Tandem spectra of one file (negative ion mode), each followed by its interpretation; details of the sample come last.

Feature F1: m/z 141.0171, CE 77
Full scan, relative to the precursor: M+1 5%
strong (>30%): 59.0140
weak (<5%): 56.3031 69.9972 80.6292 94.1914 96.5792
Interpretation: Best ion formula, uncertain: C4H6NaO4-. This ion alone may not settle the call. Retention 19.9 min.
Fragment ions: m/z 59.0140 C2H3O2- (loss of C2H3NaO2)

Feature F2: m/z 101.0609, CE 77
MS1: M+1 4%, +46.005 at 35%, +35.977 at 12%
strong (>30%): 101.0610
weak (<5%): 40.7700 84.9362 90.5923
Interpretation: Ion formula C5H9O2-; adduct and structure open. This scan alone may not settle the call. Retention 19.9 min.

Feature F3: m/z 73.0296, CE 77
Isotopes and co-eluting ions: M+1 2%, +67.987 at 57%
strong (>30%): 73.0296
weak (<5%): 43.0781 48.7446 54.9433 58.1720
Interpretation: Ion formula C3H5O2-; adduct and structure open. This scan alone may not settle the call. Retention 19.9 min.

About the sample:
Source: Escherichia coli
Acquired on: Thermo Orbitrap Exploris 240
Dose: 4x MIC
Strain: clinical isolate
Material: bacterial cell pellet
Time: 4 h
Dataset: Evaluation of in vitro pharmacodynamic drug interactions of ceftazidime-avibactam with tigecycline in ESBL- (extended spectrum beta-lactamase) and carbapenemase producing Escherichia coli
